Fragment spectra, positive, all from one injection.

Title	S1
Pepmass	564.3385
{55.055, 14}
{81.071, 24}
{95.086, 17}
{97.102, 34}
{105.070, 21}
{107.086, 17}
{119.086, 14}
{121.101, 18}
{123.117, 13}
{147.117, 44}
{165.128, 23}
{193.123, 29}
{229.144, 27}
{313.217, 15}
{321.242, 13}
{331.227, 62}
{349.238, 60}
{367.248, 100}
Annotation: By mass alone: 165.128 C11H17O+, 147.117 C11H15+, 123.117 C9H15+, 121.101 C9H13+, 119.086 C9H11+, 107.086 C8H11+, 105.070 C8H9+, 97.102 C7H13+, 95.086 C7H11+. No formula scored well. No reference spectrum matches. CE 27.5.

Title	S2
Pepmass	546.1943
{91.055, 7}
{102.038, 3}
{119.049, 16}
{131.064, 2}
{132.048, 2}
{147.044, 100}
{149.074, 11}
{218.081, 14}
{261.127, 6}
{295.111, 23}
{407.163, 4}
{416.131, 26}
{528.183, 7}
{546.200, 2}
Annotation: Likely formula C23H35N3O8S2 ([M+H]+, ion C23H36N3O8S2+). Estimated probability 0.80. CE 27.5.
Structure candidates for C23H35N3O8S2 [M+H]+, most likely first: CC(C)(CO)C(O)C(=O)NCCC(=O)NCCSC(=O)CC(SCC(N)C(=O)O)c1ccc(O)cc1 (in silico): 0.13; none of these: 0.87
Peak formulas, by exact mass: m/z 91.055 C7H7+; m/z 119.049 C8H7O+; m/z 147.044 C9H7O2+; m/z 149.074 C5H13N2OS+; m/z 218.081 C12H12NO3+; m/z 407.163 C20H27N2O5S+ (C3H9NO3S lost); m/z 416.131 C17H26N3O5S2+ (C6H10O3 lost); m/z 528.183 C23H34N3O7S2+ (H2O lost); m/z 546.200 C23H36N3O8S2+ (precursor)

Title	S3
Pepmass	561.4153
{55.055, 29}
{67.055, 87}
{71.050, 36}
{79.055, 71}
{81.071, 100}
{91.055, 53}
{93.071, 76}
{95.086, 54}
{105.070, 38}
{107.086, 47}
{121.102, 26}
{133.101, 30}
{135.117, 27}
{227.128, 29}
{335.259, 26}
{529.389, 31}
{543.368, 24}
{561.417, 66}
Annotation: Ion formula probably C34H57O6+. Estimated probability 0.59. CE 27.5.
Peak formulas, by exact mass: m/z 55.055 C4H7+; m/z 67.055 C5H7+; m/z 71.050 C4H7O+; m/z 79.055 C6H7+; m/z 81.071 C6H9+; m/z 91.055 C7H7+; m/z 93.071 C7H9+; m/z 95.086 C7H11+; m/z 105.070 C8H9+; m/z 107.086 C8H11+; m/z 121.102 C9H13+; m/z 133.101 C10H13+; m/z 135.117 C10H15+; m/z 227.128 C12H19O4+; m/z 335.259 C21H35O3+; m/z 529.389 C33H53O5+ (CH4O lost); m/z 561.417 C34H57O6+ (precursor)

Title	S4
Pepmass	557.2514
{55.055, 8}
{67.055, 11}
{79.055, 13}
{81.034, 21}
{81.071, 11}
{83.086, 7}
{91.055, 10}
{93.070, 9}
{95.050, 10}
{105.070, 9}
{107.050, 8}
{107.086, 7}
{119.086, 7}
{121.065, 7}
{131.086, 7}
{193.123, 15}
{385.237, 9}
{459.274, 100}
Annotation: Neutral losses: H3PO4 to 459.274. By mass alone: 131.086 C10H11+, 121.065 C8H9O+, 119.086 C9H11+, 107.086 C8H11+, 107.050 C7H7O+, 105.070 C8H9+, 95.050 C6H7O+, 93.070 C7H9+, 91.055 C7H7+. No formula scored well. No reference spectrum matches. CE 27.5.

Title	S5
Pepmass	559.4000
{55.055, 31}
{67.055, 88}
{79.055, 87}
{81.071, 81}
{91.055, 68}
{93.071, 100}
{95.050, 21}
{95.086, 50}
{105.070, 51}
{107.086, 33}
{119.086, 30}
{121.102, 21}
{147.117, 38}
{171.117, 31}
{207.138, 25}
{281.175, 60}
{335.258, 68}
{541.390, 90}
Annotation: Ion formula probably C34H55O6+. Estimated probability 0.81. CE 27.5.
Peak formulas, by exact mass: m/z 55.055 C4H7+; m/z 67.055 C5H7+; m/z 79.055 C6H7+; m/z 81.071 C6H9+; m/z 91.055 C7H7+; m/z 93.071 C7H9+; m/z 95.050 C6H7O+; m/z 95.086 C7H11+; m/z 105.070 C8H9+; m/z 107.086 C8H11+; m/z 119.086 C9H11+; m/z 121.102 C9H13+; m/z 147.117 C11H15+; m/z 171.117 C13H15+; m/z 207.138 C13H19O2+; m/z 281.175 C16H25O4+; m/z 335.258 C21H35O3+; m/z 541.390 C34H53O5+ (H2O lost)

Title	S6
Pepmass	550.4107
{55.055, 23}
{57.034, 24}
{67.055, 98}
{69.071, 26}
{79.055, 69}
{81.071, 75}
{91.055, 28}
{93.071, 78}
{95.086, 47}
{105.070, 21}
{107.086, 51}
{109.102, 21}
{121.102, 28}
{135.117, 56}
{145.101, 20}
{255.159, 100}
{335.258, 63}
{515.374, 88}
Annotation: Ion formula probably C32H56NO6+. CE 27.5.
Peak formulas, by exact mass: m/z 55.055 C4H7+; m/z 57.034 C3H5O+; m/z 67.055 C5H7+; m/z 69.071 C5H9+; m/z 79.055 C6H7+; m/z 81.071 C6H9+; m/z 91.055 C7H7+; m/z 93.071 C7H9+; m/z 95.086 C7H11+; m/z 105.070 C8H9+; m/z 107.086 C8H11+; m/z 109.102 C8H13+; m/z 121.102 C9H13+; m/z 135.117 C10H15+; m/z 145.101 C11H13+; m/z 255.159 C14H23O4+; m/z 335.258 C21H35O3+; m/z 515.374 C32H51O5+ (H2O + NH3 lost)

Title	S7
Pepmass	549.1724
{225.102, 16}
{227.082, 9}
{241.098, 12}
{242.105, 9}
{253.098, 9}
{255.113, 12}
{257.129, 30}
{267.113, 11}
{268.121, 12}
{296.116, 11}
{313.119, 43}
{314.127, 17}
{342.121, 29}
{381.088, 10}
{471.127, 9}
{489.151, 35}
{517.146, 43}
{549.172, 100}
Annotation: Neutral losses: CH4O to 517.146, C2H4O2 to 489.151, C6H6 to 471.127. Tentative formulas, best first: C25H29N2O12+ (92% of fragment height); C26H33N2O7S2+ (100% of fragment height). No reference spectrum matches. CE 27.5.

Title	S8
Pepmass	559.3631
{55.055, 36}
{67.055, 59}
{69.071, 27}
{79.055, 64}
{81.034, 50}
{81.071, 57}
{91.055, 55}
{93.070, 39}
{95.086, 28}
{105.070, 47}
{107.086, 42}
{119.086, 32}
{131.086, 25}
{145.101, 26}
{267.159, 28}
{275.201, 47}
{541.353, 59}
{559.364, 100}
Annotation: Ion formula probably C33H51O7+. Estimated probability 0.81. CE 27.5.
Peak formulas, by exact mass: m/z 55.055 C4H7+; m/z 67.055 C5H7+; m/z 69.071 C5H9+; m/z 79.055 C6H7+; m/z 81.034 C5H5O+; m/z 81.071 C6H9+; m/z 91.055 C7H7+; m/z 93.070 C7H9+; m/z 95.086 C7H11+; m/z 105.070 C8H9+; m/z 107.086 C8H11+; m/z 119.086 C9H11+; m/z 131.086 C10H11+; m/z 145.101 C11H13+; m/z 267.159 C15H23O4+; m/z 275.201 C18H27O2+; m/z 541.353 C33H49O6+ (H2O lost); m/z 559.364 C33H51O7+ (precursor)

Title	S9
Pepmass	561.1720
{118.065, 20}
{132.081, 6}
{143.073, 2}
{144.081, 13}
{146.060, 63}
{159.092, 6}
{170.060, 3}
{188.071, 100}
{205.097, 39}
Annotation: Tentative formulas, best first: C26H29N2O12+ (94% of fragment height). Assuming C26H29N2O12+: peaks explained: 205.097 C11H13N2O2+, 188.071 C11H10NO2+, 159.092 C10H11N2+, 146.060 C9H8NO+, 144.081 C10H10N+, 132.081 C9H10N+, 118.065 C8H8N+. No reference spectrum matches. CE 27.5.

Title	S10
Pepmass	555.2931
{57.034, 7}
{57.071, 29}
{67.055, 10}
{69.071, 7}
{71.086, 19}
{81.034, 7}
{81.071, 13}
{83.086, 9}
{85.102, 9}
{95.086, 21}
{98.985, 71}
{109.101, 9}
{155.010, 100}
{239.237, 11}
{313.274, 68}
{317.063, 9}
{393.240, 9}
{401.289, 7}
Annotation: Likely the lipid LPI 16:0 (C25H49O12P, [M+H-H2O]+). Estimated probability 0.82. CE 27.5.
Peak formulas, by exact mass: m/z 57.034 C3H5O+; m/z 57.071 C4H9+; m/z 67.055 C5H7+; m/z 69.071 C5H9+; m/z 71.086 C5H11+; m/z 81.034 C5H5O+; m/z 81.071 C6H9+; m/z 83.086 C6H11+; m/z 85.102 C6H13+; m/z 95.086 C7H11+; m/z 98.985 H4O4P+; m/z 109.101 C8H13+; m/z 155.010 C3H8O5P+; m/z 239.237 C16H31O+; m/z 313.274 C19H37O3+; m/z 317.063 C9H18O10P+; m/z 393.240 C19H38O6P+ (C6H10O5 lost); m/z 401.289 C22H41O6+ (C3H7O5P lost)

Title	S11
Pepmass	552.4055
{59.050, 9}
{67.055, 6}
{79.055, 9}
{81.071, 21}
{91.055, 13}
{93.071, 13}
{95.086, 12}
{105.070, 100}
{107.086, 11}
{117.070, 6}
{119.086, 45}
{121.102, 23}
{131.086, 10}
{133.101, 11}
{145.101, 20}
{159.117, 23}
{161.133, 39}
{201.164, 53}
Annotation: Ion formula probably C35H54NO4+. Estimated probability 0.83. CE 27.5.
Peak formulas, by exact mass: m/z 59.050 C3H7O+; m/z 67.055 C5H7+; m/z 79.055 C6H7+; m/z 81.071 C6H9+; m/z 91.055 C7H7+; m/z 93.071 C7H9+; m/z 95.086 C7H11+; m/z 105.070 C8H9+; m/z 107.086 C8H11+; m/z 117.070 C9H9+; m/z 119.086 C9H11+; m/z 121.102 C9H13+; m/z 131.086 C10H11+; m/z 133.101 C10H13+; m/z 145.101 C11H13+; m/z 159.117 C12H15+; m/z 161.133 C12H17+; m/z 201.164 C15H21+

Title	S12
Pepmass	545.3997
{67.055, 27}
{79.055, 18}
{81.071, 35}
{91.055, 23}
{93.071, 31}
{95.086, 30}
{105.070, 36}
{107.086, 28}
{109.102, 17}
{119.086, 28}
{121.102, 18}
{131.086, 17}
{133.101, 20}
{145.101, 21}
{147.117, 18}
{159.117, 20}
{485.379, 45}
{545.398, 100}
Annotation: Neutral losses: C2H4O2 to 485.379. By mass alone: 159.117 C12H15+, 147.117 C11H15+, 145.101 C11H13+, 133.101 C10H13+, 131.086 C10H11+, 121.102 C9H13+, 119.086 C9H11+, 109.102 C8H13+, 107.086 C8H11+, 105.070 C8H9+, 95.086 C7H11+, 93.071 C7H9+, 91.055 C7H7+. No formula scored well. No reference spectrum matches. CE 27.5.

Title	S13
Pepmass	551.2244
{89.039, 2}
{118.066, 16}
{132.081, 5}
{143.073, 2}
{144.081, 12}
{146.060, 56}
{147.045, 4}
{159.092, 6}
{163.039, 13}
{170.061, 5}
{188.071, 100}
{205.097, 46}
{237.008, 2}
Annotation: By mass alone: 159.092 C10H11N2+, 144.081 C10H10N+, 132.081 C9H10N+, 118.066 C8H8N+. Tentative formulas, best first: C26H35N2O11+ (97% of fragment height). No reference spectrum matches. CE 27.5.

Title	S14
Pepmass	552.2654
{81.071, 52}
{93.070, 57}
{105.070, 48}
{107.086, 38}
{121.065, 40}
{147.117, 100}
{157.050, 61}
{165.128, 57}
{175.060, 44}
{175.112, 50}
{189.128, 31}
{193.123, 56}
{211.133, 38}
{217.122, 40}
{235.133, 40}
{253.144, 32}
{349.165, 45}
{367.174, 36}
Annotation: Ion formula probably C24H42NO13+. Estimated probability 0.61. CE 27.5.
Peak formulas, by exact mass: m/z 81.071 C6H9+; m/z 93.070 C7H9+; m/z 105.070 C8H9+; m/z 107.086 C8H11+; m/z 121.065 C8H9O+; m/z 147.117 C11H15+; m/z 157.050 C7H9O4+; m/z 165.128 C11H17O+; m/z 175.060 C7H11O5+; m/z 175.112 C12H15O+; m/z 189.128 C13H17O+; m/z 193.123 C12H17O2+; m/z 211.133 C12H19O3+; m/z 217.122 C14H17O2+; m/z 235.133 C14H19O3+; m/z 253.144 C14H21O4+

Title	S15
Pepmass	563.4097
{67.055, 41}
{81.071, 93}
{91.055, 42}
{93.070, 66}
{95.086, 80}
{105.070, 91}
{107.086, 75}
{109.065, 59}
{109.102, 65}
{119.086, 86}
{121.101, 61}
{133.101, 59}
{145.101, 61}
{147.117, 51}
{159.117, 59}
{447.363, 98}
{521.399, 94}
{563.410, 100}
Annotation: Ion formula probably C37H55O4+. Class: Prenol lipids. Estimated probability 0.90. CE 27.5.
Peak formulas, by exact mass: m/z 67.055 C5H7+; m/z 81.071 C6H9+; m/z 91.055 C7H7+; m/z 93.070 C7H9+; m/z 95.086 C7H11+; m/z 105.070 C8H9+; m/z 107.086 C8H11+; m/z 109.065 C7H9O+; m/z 109.102 C8H13+; m/z 119.086 C9H11+; m/z 121.101 C9H13+; m/z 133.101 C10H13+; m/z 145.101 C11H13+; m/z 147.117 C11H15+; m/z 159.117 C12H15+; m/z 447.363 C32H47O+ (C5H8O3 lost); m/z 521.399 C35H53O3+ (C2H2O lost); m/z 563.410 C37H55O4+ (precursor)

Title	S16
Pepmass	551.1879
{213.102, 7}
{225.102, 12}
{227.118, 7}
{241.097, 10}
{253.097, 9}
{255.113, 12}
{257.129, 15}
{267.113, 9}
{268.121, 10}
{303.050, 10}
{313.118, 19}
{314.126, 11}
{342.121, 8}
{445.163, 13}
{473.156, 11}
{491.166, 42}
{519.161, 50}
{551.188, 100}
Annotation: Tentative formulas, best first: C25H31N2O12+ (100% of fragment height). The first would be C25H30N2O12 as [M+H]+. Assuming C25H31N2O12+: assigned ions: 519.161 C24H27N2O11+, 491.166 C23H27N2O10+, 473.156 C23H25N2O9+, 445.163 C22H25N2O8+, 313.118 C17H17N2O4+, 303.050 C15H11O7+, 267.113 C16H15N2O2+, 257.129 C15H17N2O2+, 255.113 C15H15N2O2+, 253.097 C15H13N2O2+, 241.097 C14H13N2O2+, 227.118 C14H15N2O+, 225.102 C14H13N2O+, 213.102 C13H13N2O+. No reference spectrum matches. CE 27.5.

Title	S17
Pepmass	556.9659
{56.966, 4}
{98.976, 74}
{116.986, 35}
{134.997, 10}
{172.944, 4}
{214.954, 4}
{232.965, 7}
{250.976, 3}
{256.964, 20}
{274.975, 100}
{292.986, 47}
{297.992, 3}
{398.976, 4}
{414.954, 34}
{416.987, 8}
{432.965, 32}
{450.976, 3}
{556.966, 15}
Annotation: Likely inorganic or metal-containing ion. Estimated probability 0.80. CE 27.5.

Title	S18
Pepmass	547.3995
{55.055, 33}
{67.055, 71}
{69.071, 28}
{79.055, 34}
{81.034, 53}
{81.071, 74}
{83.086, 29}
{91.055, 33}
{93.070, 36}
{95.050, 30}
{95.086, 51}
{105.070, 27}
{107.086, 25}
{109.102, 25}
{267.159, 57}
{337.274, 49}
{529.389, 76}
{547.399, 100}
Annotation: Ion formula probably C33H55O6+. Estimated probability 0.85. CE 27.5.
Peak formulas, by exact mass: m/z 55.055 C4H7+; m/z 67.055 C5H7+; m/z 69.071 C5H9+; m/z 79.055 C6H7+; m/z 81.034 C5H5O+; m/z 81.071 C6H9+; m/z 83.086 C6H11+; m/z 91.055 C7H7+; m/z 93.070 C7H9+; m/z 95.050 C6H7O+; m/z 95.086 C7H11+; m/z 105.070 C8H9+; m/z 107.086 C8H11+; m/z 109.102 C8H13+; m/z 267.159 C15H23O4+; m/z 337.274 C21H37O3+; m/z 529.389 C33H53O5+ (H2O lost); m/z 547.399 C33H55O6+ (precursor)

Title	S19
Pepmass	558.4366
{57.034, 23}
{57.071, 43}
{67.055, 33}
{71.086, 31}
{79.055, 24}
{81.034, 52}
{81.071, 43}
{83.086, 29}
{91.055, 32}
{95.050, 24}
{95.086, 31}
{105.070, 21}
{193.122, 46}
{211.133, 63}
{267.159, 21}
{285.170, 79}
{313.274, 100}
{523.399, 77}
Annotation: Ion formula probably C31H60NO7+. CE 27.5.
Peak formulas, by exact mass: m/z 57.034 C3H5O+; m/z 57.071 C4H9+; m/z 67.055 C5H7+; m/z 71.086 C5H11+; m/z 79.055 C6H7+; m/z 81.034 C5H5O+; m/z 81.071 C6H9+; m/z 83.086 C6H11+; m/z 91.055 C7H7+; m/z 95.050 C6H7O+; m/z 95.086 C7H11+; m/z 105.070 C8H9+; m/z 193.122 C12H17O2+; m/z 211.133 C12H19O3+; m/z 267.159 C15H23O4+; m/z 285.170 C15H25O5+; m/z 313.274 C19H37O3+; m/z 523.399 C31H55O6+ (H2O + NH3 lost)

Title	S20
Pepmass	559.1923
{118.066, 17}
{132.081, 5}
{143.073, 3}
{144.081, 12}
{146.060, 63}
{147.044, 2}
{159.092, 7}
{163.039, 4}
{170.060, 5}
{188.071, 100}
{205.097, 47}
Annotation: By mass alone: 159.092 C10H11N2+, 144.081 C10H10N+, 118.066 C8H8N+. Tentative formulas, best first: C27H31N2O11+ (98% of fragment height). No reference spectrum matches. CE 27.5.

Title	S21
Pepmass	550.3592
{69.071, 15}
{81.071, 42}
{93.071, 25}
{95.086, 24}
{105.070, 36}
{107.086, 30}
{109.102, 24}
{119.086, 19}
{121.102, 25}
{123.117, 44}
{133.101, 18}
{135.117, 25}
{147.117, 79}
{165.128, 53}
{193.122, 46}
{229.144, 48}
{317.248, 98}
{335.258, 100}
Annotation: By mass alone: 165.128 C11H17O+, 147.117 C11H15+, 135.117 C10H15+, 133.101 C10H13+, 123.117 C9H15+, 121.102 C9H13+, 119.086 C9H11+, 109.102 C8H13+, 107.086 C8H11+, 105.070 C8H9+, 95.086 C7H11+, 93.071 C7H9+. No formula scored well. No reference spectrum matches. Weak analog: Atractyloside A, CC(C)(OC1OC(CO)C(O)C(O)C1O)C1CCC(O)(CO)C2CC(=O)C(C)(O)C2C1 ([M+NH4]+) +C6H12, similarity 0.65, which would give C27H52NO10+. CE 27.5.

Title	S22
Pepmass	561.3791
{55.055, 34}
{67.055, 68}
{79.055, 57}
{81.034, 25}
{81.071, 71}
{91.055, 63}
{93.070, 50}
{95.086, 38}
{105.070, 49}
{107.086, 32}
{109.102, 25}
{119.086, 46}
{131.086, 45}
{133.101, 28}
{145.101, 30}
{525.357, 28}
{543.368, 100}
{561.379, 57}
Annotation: Likely formula C33H52O7 ([M+H]+, ion C33H53O7+). Estimated probability 0.76. CE 27.5.
Peak formulas, by exact mass: m/z 55.055 C4H7+; m/z 67.055 C5H7+; m/z 79.055 C6H7+; m/z 81.034 C5H5O+; m/z 81.071 C6H9+; m/z 91.055 C7H7+; m/z 93.070 C7H9+; m/z 95.086 C7H11+; m/z 105.070 C8H9+; m/z 107.086 C8H11+; m/z 109.102 C8H13+; m/z 119.086 C9H11+; m/z 131.086 C10H11+; m/z 133.101 C10H13+; m/z 145.101 C11H13+; m/z 525.357 C33H49O5+ (2 H2O lost); m/z 543.368 C33H51O6+ (H2O lost); m/z 561.379 C33H53O7+ (precursor)

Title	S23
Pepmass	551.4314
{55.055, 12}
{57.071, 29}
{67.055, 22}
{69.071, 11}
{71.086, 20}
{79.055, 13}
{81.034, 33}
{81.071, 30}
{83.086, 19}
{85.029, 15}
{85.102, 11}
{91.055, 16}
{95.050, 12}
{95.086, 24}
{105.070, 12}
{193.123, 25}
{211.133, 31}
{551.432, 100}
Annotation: Ion formula probably C33H59O6+. CE 27.5.
Peak formulas, by exact mass: m/z 55.055 C4H7+; m/z 57.071 C4H9+; m/z 67.055 C5H7+; m/z 69.071 C5H9+; m/z 71.086 C5H11+; m/z 79.055 C6H7+; m/z 81.034 C5H5O+; m/z 81.071 C6H9+; m/z 83.086 C6H11+; m/z 85.029 C4H5O2+; m/z 85.102 C6H13+; m/z 91.055 C7H7+; m/z 95.050 C6H7O+; m/z 95.086 C7H11+; m/z 105.070 C8H9+; m/z 193.123 C12H17O2+; m/z 211.133 C12H19O3+; m/z 551.432 C33H59O6+ (precursor)

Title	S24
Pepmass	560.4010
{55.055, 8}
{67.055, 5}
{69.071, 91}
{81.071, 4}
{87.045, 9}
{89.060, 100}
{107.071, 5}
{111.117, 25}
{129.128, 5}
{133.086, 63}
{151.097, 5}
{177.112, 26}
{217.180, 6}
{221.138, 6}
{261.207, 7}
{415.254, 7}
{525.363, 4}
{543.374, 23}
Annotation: [M+NH4]+ of C26H54O11; a weak lead is CCCCCCC(O)COCCOCCOCCOCCOCCOCCOCCOCCOCCO or something close to it. Class: Organooxygen compounds. Estimated probability 0.50. CE 27.5.
Structure candidates for C26H54O11 [M+NH4]+, most likely first: CCCCCCC(O)COCCOCCOCCOCCOCCOCCOCCOCCOCCO: 0.42; none of these: 0.58
Peak formulas, by exact mass: m/z 55.055 C4H7+; m/z 67.055 C5H7+; m/z 69.071 C5H9+; m/z 81.071 C6H9+; m/z 87.045 C4H7O2+; m/z 89.060 C4H9O2+; m/z 107.071 C4H11O3+; m/z 111.117 C8H15+; m/z 129.128 C8H17O+; m/z 133.086 C6H13O3+; m/z 151.097 C6H15O4+; m/z 177.112 C8H17O4+; m/z 217.180 C12H25O3+; m/z 221.138 C10H21O5+; m/z 261.207 C14H29O4+; m/z 415.254 C18H39O10+ (C8H19NO lost); m/z 543.374 C26H55O11+ (NH3 lost)

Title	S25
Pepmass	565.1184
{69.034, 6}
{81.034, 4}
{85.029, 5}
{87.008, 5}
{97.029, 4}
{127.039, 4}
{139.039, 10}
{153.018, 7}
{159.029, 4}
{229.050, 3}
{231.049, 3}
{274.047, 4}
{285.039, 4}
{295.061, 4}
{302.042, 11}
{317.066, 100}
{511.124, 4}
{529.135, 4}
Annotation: [M+H]+ of C25H24O15; probably Isorhamnetin 3-(6''-malonylglucoside), COc1cc(-c2oc3cc(O)cc(O)c3c(=O)c2OC2OC(COC(=O)CC(=O)O)C(O)C(O)C2O)ccc1O or a near isomer. Class: Flavonoids. Estimated probability 0.88. CE 27.5.
Structure candidates for C25H24O15 [M+H]+, most likely first: Isorhamnetin 3-(6''-malonylglucoside), COc1cc(-c2oc3cc(O)cc(O)c3c(=O)c2OC2OC(COC(=O)CC(=O)O)C(O)C(O)C2O)ccc1O: 0.47; none of these: 0.53
Peak formulas, by exact mass: m/z 69.034 C4H5O+; m/z 81.034 C5H5O+; m/z 85.029 C4H5O2+; m/z 87.008 C3H3O3+; m/z 127.039 C6H7O3+; m/z 139.039 C7H7O3+; m/z 153.018 C7H5O4+; m/z 159.029 C6H7O5+; m/z 285.039 C15H9O6+; m/z 302.042 C15H10O7+•; m/z 317.066 C16H13O7+

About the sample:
Species named by the depositors: Biancaea decapetala
Acquired on: Q Exactive
Study: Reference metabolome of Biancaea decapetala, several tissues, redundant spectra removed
